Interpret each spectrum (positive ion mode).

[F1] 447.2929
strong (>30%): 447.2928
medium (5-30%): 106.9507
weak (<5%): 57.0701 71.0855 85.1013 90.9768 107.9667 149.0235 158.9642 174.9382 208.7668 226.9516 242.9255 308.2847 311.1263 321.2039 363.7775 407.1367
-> By mass alone: 85.1013 C6H13+, 71.0855 C5H11+, 57.0701 C4H9+. No formula scored well. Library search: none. It comes off at 1431 s.

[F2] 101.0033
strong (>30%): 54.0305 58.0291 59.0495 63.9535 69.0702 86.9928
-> The ion is C2H6NaOS+. Another ion of the same compound would help confirm this. It comes off at 1432 s.

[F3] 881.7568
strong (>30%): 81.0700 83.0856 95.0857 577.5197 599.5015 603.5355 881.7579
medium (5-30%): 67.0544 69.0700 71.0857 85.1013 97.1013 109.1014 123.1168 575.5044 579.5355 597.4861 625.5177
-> C55H102NaO6+; most likely C55H102O6 as [M+Na]+. No structure assigned. Likely class: Glycerolipids. It comes off at 1432 s.
Peaks: 881.7579 = C55H102NaO6+ precursor; 625.5177 = C39H70NaO4+; 597.4861 = C37H66NaO4+; 123.1168 = C9H15+; 109.1014 = C8H13+; 97.1013 = C7H13+; 95.0857 = C7H11+; 85.1013 = C6H13+; 83.0856 = C6H11+; 81.0700 = C6H9+; 71.0857 = C5H11+; 69.0700 = C5H9+; 67.0544 = C5H7+

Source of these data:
Mass spectrometer: Q Exactive HF
Preparation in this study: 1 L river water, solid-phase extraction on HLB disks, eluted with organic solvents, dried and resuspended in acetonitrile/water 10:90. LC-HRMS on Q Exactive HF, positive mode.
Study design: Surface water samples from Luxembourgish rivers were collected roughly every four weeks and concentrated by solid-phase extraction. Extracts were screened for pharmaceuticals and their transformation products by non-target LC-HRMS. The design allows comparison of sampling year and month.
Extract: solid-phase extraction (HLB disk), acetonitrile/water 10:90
Setting: river, Luxembourg monitoring
Material: river surface water
Method: LC-HRMS Q Exactive HF, positive mode
Data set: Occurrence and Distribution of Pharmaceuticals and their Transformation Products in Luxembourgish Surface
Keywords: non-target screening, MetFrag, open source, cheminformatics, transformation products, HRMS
